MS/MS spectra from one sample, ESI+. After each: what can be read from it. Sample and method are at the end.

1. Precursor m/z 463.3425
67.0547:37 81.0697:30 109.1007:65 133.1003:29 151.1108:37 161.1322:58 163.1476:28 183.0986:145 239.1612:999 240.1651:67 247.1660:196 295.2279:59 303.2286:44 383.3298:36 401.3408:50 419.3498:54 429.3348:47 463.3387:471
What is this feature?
Ion formula probably C28H47O5+. The call may need more than this one scan. Some main peaks are unassigned, so the spectrum may be mixed.

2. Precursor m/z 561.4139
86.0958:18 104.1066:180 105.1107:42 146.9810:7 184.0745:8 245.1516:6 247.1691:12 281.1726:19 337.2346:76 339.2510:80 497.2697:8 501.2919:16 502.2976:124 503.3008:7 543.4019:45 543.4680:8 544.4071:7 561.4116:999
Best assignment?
Precursor loses H2O to 543.4019. Low-mass fragments fit 104.1066 C5H14NO+, 86.0958 C5H12N+. Commonly read as 104.1066 (choline), though other structures fit.

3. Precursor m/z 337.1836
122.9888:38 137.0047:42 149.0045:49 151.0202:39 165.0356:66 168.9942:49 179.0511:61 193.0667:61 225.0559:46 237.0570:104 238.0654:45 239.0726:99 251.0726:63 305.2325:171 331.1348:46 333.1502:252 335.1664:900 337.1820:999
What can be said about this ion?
Likely iron adduct ion: FeC18H33O2+.

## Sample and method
Source: Homo sapiens
Mass spectrometer: 6545 Q-TOF LC/MS
Dose: 30 uL injection
Data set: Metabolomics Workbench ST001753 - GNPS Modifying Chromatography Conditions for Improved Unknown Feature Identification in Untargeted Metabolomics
